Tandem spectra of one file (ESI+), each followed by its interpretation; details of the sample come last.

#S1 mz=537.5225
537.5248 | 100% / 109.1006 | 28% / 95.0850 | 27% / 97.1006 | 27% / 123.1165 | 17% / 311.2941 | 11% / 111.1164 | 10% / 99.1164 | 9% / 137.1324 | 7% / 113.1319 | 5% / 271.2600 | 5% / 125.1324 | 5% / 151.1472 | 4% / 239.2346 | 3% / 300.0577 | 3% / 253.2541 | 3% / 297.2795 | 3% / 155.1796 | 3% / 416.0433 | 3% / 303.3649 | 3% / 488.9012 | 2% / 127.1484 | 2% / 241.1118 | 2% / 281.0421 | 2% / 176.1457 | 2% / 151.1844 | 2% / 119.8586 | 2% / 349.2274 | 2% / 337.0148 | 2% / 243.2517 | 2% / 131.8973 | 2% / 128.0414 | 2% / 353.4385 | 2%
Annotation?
Formula candidates: C35H69O3+ (77% of fragment height). Top candidate: [M+H]+ of C35H68O3. Under C35H69O3+: assigned ions: 311.2941 C20H39O2+, 297.2795 C19H37O2+, 155.1796 C11H23+, 151.1472 C11H19+, 137.1324 C10H17+, 127.1484 C9H19+, 125.1324 C9H17+, 123.1165 C9H15+, 113.1319 C8H17+, 111.1164 C8H15+, 109.1006 C8H13+, 99.1164 C7H15+, 97.1006 C7H13+, 95.0850 C7H11+. It comes off at 29.4 min.

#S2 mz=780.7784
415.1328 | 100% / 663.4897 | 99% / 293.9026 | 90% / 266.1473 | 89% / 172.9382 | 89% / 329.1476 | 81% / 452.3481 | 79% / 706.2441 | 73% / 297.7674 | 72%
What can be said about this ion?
Best ion formula, uncertain: C50H102NO4+. This scan alone may not settle the call. It comes off at 29.4 min.

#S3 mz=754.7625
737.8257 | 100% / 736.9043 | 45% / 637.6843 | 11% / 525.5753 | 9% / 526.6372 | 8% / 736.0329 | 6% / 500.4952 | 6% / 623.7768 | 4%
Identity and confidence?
Best ion formula, uncertain: C48H100NO4+. This scan alone may not settle the call. It comes off at 29.3 min.

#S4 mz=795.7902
664.7324 | 100% [C45H94NO+] / 132.1378 | 12% [C7H18NO+] / 288.2672 | 8% [C20H34N+] / 289.2706 | 5% / 541.5126 | 3%
What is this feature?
Best ion formula, uncertain: C50H103N2O4+. This ion alone may not settle the call. It comes off at 29.2 min.

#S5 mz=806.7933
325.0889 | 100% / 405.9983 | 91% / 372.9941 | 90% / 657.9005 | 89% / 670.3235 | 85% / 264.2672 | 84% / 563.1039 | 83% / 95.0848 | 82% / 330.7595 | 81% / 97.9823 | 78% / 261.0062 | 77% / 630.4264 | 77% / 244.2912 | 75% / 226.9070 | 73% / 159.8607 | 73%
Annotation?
Best ion formula, uncertain: C52H104NO4+. This scan alone may not settle the call. It comes off at 29.3 min.

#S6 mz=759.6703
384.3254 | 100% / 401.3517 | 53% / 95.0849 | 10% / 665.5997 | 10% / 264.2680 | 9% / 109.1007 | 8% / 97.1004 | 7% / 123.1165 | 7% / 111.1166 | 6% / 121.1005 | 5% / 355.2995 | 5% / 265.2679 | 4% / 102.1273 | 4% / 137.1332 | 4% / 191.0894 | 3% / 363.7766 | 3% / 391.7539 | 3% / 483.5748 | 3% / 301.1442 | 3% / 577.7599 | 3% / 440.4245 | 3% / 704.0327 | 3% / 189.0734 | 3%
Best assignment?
Small ions: 123.1165 C9H15+, 121.1005 C9H13+, 111.1166 C8H15+, 109.1007 C8H13+, 97.1004 C7H13+, 95.0849 C7H11+. Formula candidates: C44H92N2O5P+ (78% of fragment height). It comes off at 29.4 min.

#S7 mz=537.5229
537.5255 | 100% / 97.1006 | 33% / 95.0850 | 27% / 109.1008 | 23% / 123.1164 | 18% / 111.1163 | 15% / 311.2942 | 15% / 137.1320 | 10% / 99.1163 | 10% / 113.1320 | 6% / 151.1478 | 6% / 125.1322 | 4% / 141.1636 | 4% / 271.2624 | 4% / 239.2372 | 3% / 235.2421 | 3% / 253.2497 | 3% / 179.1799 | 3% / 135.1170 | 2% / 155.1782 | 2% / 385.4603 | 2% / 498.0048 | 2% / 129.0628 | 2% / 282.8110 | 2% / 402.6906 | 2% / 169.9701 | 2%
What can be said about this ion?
Formula candidates: C35H69O3+ (92% of fragment height). Top candidate: [M+H]+ of C35H68O3. Under C35H69O3+: assigned ions: 311.2942 C20H39O2+, 271.2624 C17H35O2+, 239.2372 C16H31O+, 235.2421 C17H31+, 179.1799 C13H23+, 155.1782 C11H23+, 151.1478 C11H19+, 141.1636 C10H21+, 137.1320 C10H17+, 135.1170 C10H15+, 125.1322 C9H17+, 123.1164 C9H15+, 113.1320 C8H17+, 111.1163 C8H15+, 109.1008 C8H13+, 99.1163 C7H15+, 97.1006 C7H13+, 95.0850 C7H11+. It comes off at 29.3 min.

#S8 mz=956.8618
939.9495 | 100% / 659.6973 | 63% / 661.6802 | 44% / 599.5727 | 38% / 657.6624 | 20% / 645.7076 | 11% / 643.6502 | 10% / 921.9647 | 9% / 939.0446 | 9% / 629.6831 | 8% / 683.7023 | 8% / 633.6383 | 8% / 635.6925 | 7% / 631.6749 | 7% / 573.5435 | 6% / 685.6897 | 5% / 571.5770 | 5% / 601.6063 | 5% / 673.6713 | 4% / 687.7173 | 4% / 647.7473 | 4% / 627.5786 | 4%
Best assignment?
Best ion formula, uncertain: C61H114NO6+. It comes off at 29.3 min.

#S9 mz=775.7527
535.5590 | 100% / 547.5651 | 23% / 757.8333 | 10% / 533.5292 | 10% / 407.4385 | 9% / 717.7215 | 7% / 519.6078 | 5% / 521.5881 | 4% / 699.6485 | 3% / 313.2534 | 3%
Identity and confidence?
Best ion formula, uncertain: C51H99O4+. This ion alone may not settle the call. Much of the strong signal is not assigned to this ion. It comes off at 29.2 min.

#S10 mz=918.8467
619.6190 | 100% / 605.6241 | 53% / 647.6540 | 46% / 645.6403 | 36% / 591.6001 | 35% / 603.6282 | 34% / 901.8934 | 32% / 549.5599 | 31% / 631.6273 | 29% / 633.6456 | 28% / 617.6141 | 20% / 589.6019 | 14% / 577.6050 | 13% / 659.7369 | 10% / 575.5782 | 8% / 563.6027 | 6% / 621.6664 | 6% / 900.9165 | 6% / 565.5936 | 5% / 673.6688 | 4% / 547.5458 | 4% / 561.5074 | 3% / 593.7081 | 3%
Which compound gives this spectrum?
Best ion formula, uncertain: C58H112NO6+. It comes off at 29.3 min.

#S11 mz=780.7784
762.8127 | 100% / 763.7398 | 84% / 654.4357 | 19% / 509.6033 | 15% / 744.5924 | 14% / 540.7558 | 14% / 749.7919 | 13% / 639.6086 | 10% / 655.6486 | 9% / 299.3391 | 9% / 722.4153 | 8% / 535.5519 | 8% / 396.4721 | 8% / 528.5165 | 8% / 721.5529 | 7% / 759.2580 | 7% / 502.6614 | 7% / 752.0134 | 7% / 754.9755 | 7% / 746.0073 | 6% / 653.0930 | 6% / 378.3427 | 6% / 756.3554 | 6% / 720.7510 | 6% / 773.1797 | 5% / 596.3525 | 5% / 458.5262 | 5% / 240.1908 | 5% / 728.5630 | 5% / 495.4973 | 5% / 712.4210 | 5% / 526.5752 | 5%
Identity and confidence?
Best ion formula, uncertain: C50H102NO4+. This scan alone may not settle the call. It comes off at 29.4 min.

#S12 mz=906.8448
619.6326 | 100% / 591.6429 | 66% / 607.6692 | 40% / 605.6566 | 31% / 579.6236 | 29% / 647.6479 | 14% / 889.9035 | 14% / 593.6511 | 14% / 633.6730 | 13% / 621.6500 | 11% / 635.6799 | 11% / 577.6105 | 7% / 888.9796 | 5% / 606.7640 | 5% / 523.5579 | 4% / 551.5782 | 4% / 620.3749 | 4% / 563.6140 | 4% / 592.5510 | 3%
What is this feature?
Best ion formula, uncertain: C57H112NO6+. It comes off at 29.3 min.

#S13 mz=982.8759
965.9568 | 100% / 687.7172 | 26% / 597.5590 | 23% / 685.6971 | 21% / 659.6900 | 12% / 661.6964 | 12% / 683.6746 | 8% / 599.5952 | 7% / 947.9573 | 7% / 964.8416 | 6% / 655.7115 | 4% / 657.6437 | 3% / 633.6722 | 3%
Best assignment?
Best ion formula, uncertain: C63H116NO6+. This scan alone may not settle the call. It comes off at 29.3 min.

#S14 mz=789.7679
95.0850 | 100% [C7H11+] / 97.1005 | 93% [C7H13+] / 109.1008 | 75% [C8H13+] / 111.1165 | 57% [C8H15+] / 123.1164 | 50% [C9H15+] / 137.1319 | 29% [C10H17+] / 121.1014 | 22% [C9H13+] / 135.1164 | 16% [C10H15+] / 187.0750 | 16% / 125.1312 | 16% [C9H17+] / 487.0659 | 13% / 389.7463 | 13% / 167.8826 | 13% / 456.1167 | 12% / 379.7596 | 12% / 408.4608 | 12% / 661.4883 | 12% / 218.8020 | 11% / 139.8938 | 11% / 349.6734 | 11% / 159.1149 | 11% / 151.8314 | 11%
Annotation?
Best ion formula, uncertain: C52H101O4+. This ion alone may not settle the call. It comes off at 29.3 min.

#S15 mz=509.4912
509.4924 | 100% [precursor] / 95.0851 | 23% [C7H11+] / 97.1006 | 17% [C7H13+] / 283.2628 | 16% [C18H35O2+] / 109.1007 | 16% [C8H13+] / 111.1165 | 12% [C8H15+] / 123.1168 | 10% [C9H15+] / 243.2316 | 9% [C15H31O2+] / 137.1323 | 9% [C10H17+] / 99.1165 | 7% [C7H15+] / 225.2194 | 6% / 151.1469 | 5% [C11H19+] / 125.1321 | 5% [C9H17+] / 113.1325 | 5% [C8H17+] / 207.2094 | 4% [C15H27+] / 446.2818 | 3% / 274.1457 | 3% / 141.1630 | 3% [C10H21+] / 479.2664 | 2% / 125.9519 | 2% / 269.8234 | 2% / 178.9331 | 2%
Annotation?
Best ion formula, uncertain: C33H65O3+. Possibly formed in the source. It comes off at 29.3 min.

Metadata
Source given for the study: soil microbial community
MS platform: LTQ Orbitrap Velos Pro
Preparation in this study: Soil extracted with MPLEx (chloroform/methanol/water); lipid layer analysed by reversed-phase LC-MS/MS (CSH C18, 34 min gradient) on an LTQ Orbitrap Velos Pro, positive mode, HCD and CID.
Sample metadata: material: arid grassland soil; treatment: dry soil, no rewetting; method: LC-MS/MS positive mode, reversed-phase lipidomics; time: 0 min after wet-up
Study: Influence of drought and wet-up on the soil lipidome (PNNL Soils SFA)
Keywords: soil lipidomics, drought, wet-up
